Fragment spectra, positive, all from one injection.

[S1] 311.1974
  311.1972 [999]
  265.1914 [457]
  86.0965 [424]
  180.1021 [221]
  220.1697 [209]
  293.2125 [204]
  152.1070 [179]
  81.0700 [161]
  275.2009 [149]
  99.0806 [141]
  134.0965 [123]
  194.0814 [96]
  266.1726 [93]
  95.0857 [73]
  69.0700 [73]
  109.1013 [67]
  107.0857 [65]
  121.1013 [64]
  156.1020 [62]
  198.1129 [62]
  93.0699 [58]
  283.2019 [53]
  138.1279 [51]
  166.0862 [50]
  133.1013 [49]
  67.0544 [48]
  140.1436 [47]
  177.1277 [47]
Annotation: Likely formula C16H26N2O4 ([M+H]+, ion C16H27N2O4+). A better scan would help confirm this. Retention time: 4.4 min.
Fragment ions: 311.1972 = C16H27N2O4+ precursor; 283.2019 = C15H27N2O3+ loss of CO; 265.1914 = C15H25N2O2+ loss of CH2O2; 220.1697 = C14H22NO+ loss of C2H5NO3; 198.1129 = C10H16NO3+ loss of C6H11NO; 194.0814 = C10H12NO3+ loss of C6H15NO; 180.1021 = C10H14NO2+ loss of C6H13NO2; 177.1277 = C12H17O+ loss of C4H10N2O3; 166.0862 = C9H12NO2+ loss of C7H15NO2; 156.1020 = C8H14NO2+ loss of C8H13NO2; 152.1070 = C9H14NO+ loss of C7H13NO3; 140.1436 = C9H18N+ loss of C7H9NO4; 138.1279 = C9H16N+ loss of C7H11NO4; 134.0965 = C9H12N+ loss of C7H15NO4; 133.1013 = C10H13+ loss of C6H14N2O4; 121.1013 = C9H13+ loss of C7H14N2O4; 109.1013 = C8H13+; 107.0857 = C8H11+; 99.0806 = C6H11O+; 95.0857 = C7H11+; 93.0699 = C7H9+; 86.0965 = C5H12N+; 81.0700 = C6H9+; 69.0700 = C5H9+; 67.0544 = C5H7+

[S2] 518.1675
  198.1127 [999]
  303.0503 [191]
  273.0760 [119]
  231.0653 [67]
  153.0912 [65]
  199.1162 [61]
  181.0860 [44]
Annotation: Fragments with one fitting formula: 153.0912 C9H13O2+. Tentative formulas, best first: C25H28NO11+ 0.24. Retention time: 4.4 min.

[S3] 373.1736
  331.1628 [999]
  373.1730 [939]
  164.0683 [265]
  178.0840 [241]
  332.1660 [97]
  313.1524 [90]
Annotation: Best ion formula, uncertain: C18H26N2NaO5+. Retention time: 4.4 min.
Ranked candidates for C18H26N2O5 [M+Na]+: COC(=O)C(Cc1ccc(O)cc1)NC(=O)C(CC(C)C)NC(C)=O (0.06); COc1ccc(N(CCC(=O)NCC2CCCO2)C(C)=O)c(OC)c1 (0.05); COc1ccc(N(CCNC(=O)C2CCOCC2)C(C)=O)c(OC)c1 (0.04); other (0.85)
Fragment ions: 373.1730 = C18H26N2NaO5+ precursor; 331.1628 = C16H24N2NaO4+ loss of C2H2O; 313.1524 = C16H22N2NaO3+ loss of C2H4O2; 178.0840 = C8H13NNaO2+ loss of C10H13NO3; 164.0683 = C7H11NNaO2+

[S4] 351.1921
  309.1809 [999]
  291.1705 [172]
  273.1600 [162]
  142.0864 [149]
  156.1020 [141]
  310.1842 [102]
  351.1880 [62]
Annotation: Precursor loses C2H2O to 309.1809, C2H4O2 to 291.1705. Tentative formulas, best first: C18H27N2O5+ 0.63. The first would be C18H26N2O5 as [M+H]+. Under C18H27N2O5+: fragments: 309.1809 C16H25N2O4+, 291.1705 C16H23N2O3+, 273.1600 C16H21N2O2+, 156.1020 C8H14NO2+, 142.0864 C7H12NO2+. Retention time: 4.4 min.

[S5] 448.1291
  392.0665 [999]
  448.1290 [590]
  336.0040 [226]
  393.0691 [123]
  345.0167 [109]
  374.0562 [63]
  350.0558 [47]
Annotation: Reads as metal adduct ion. Retention time: 4.4 min.

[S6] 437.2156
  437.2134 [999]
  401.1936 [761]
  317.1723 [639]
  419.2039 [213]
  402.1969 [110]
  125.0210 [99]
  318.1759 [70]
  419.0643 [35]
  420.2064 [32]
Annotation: Precursor loses 2 H2O to 401.1936. Tentative formulas, best first: C21H34NaO8+ 0.37. Retention time: 4.5 min.

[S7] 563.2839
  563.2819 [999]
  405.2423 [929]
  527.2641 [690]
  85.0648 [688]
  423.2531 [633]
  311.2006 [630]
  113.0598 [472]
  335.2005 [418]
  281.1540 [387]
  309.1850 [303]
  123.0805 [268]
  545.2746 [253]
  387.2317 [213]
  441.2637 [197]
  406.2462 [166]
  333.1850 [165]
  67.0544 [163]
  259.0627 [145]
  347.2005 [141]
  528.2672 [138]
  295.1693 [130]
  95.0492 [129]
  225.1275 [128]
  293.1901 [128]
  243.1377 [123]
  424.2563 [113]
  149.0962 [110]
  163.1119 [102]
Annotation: Precursor loses H2O to 545.2746, 2 H2O to 527.2641. Fragments with one fitting formula: 163.1119 C11H15O+, 149.0962 C10H13O+, 123.0805 C8H11O+, 113.0598 C6H9O2+, 95.0492 C6H7O+, 85.0648 C5H9O+, 67.0544 C5H7+. Tentative formulas, best first: C24H44N4O9P+ 0.22. Retention time: 4.5 min.

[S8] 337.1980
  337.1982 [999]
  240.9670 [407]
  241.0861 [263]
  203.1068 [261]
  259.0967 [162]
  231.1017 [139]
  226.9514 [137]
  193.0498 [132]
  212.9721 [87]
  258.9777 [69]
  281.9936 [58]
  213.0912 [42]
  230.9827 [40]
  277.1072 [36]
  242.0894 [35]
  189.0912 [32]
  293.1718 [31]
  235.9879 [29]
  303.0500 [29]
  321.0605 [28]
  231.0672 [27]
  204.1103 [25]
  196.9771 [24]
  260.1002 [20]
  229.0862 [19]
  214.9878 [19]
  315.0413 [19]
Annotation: Best ion formula, uncertain: C17H30NaO5+. A better scan would help confirm this. Some main peaks are unassigned, so the spectrum may be mixed. Retention time: 4.5 min.

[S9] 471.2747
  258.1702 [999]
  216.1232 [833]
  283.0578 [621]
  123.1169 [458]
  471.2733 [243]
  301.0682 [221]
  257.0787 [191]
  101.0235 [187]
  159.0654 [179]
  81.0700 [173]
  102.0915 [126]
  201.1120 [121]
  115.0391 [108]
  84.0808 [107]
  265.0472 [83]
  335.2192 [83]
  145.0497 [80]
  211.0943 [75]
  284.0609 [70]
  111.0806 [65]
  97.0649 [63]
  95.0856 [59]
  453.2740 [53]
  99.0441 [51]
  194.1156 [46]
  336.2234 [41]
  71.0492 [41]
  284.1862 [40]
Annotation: Fragments with one fitting formula: 159.0654 C7H11O4+, 145.0497 C6H9O4+, 123.1169 C9H15+, 115.0391 C5H7O3+, 111.0806 C7H11O+, 102.0915 C5H12NO+, 101.0235 C4H5O3+, 99.0441 C5H7O2+, 97.0649 C6H9O+, 95.0856 C7H11+, 84.0808 C5H10N+, 81.0700 C6H9+. Retention time: 4.5 min.

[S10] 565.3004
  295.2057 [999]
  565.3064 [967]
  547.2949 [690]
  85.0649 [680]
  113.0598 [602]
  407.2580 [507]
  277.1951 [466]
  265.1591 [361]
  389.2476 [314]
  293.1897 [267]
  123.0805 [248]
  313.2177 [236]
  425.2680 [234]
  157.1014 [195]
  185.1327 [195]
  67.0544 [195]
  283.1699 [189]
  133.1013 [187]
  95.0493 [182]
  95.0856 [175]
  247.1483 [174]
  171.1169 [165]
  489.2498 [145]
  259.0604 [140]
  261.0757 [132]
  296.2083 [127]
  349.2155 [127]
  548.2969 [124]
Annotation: Fragments with one fitting formula: 171.1169 C13H15+, 157.1014 C12H13+, 133.1013 C10H13+, 123.0805 C8H11O+, 113.0598 C6H9O2+, 95.0856 C7H11+, 95.0493 C6H7O+, 85.0649 C5H9O+, 67.0544 C5H7+. Retention time: 4.5 min.

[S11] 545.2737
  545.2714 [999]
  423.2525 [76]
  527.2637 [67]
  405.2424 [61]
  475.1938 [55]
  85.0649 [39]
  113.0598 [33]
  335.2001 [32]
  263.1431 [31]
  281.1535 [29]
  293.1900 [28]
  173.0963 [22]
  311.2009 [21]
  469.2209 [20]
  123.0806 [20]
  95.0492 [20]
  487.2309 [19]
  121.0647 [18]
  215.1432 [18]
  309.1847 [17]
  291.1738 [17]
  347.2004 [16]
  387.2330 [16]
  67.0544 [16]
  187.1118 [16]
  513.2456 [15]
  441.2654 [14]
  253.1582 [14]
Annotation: Precursor loses H2O to 527.2637. Fragments with one fitting formula: 123.0806 C8H11O+, 121.0647 C8H9O+, 113.0598 C6H9O2+, 95.0492 C6H7O+, 85.0649 C5H9O+, 67.0544 C5H7+. Tentative formulas, best first: C29H38N4NaO5+ 0.12. Retention time: 4.5 min.

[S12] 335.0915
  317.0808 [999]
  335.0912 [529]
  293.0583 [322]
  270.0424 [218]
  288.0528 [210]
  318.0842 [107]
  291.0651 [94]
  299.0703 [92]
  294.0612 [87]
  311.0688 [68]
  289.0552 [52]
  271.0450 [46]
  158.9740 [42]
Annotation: Likely formula C20H14O5 ([M+H]+, ion C20H15O5+). Retention time: 4.5 min.
Ranked candidates for C20H14O5 [M+H]+: O=C1C=Cc2c3c4c(c(O)ccc4c4ccc(O)c1c24)C(O)CC3O (in silico) (0.09); O=C1CC2C(=C3c4c2ccc(O)c4C(=O)CC3O)c2cccc(O)c21 (in silico) (0.04); other (0.87)
Fragment ions: 335.0912 = C20H15O5+ precursor; 317.0808 = C20H13O4+ loss of H2O; 299.0703 = C20H11O3+ loss of 2 H2O; 291.0651 = C18H11O4+ loss of C2H4O

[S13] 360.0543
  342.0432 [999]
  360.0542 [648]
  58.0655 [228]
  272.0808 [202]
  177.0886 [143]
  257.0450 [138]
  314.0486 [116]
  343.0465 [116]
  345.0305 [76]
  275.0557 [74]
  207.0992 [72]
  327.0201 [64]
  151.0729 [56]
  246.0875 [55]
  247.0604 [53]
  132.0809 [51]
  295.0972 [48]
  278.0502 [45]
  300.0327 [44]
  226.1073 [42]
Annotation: Likely formula C17H13NO6S ([M+H]+, ion C17H14NO6S+). A better scan would help confirm this. Retention time: 4.6 min.
Fragment ions: 360.0542 = C17H14NO6S+ precursor; 342.0432 = C17H12NO5S+ loss of H2O; 314.0486 = C16H12NO4S+ loss of CH2O2; 300.0327 = C15H10NO4S+ loss of C2H4O2; 275.0557 = C14H11O6+ loss of C3H3NS; 257.0450 = C14H9O5+ loss of C3H5NOS; 247.0604 = C13H11O5+ loss of C4H3NOS; 132.0809 = C9H10N+

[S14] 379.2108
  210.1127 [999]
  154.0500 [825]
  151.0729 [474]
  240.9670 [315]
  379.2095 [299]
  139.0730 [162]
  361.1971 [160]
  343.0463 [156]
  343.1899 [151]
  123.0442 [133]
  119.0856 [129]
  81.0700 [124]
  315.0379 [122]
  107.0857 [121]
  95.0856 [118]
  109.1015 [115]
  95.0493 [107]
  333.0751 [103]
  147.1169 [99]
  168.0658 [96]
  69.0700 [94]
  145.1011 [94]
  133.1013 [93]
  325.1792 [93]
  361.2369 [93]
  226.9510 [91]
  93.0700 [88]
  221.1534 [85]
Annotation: Composition C21H31O6+; not identified further. A better scan would help confirm this. Some main peaks are unassigned, so the spectrum may be mixed. Retention time: 4.6 min.

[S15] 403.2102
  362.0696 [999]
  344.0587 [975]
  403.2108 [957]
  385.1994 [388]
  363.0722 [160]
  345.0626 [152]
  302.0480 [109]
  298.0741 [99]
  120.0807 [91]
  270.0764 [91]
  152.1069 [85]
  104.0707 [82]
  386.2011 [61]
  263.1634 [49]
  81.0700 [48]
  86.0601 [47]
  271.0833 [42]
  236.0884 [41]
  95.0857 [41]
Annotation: Likely formula C21H32O6 ([M+Na]+, ion C21H32NaO6+). Some main peaks are unassigned, so the spectrum may be mixed. Retention time: 4.6 min.

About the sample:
Organism: Alternaria
Instrument: Q Exactive
Method: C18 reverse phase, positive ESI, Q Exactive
Extract: ethyl acetate
Time: 3 weeks
Material: fungal culture extract
Study: Chemical and Genetic Fungal Diversity
Keywords: LCMS, ALTERNARIA
Accession: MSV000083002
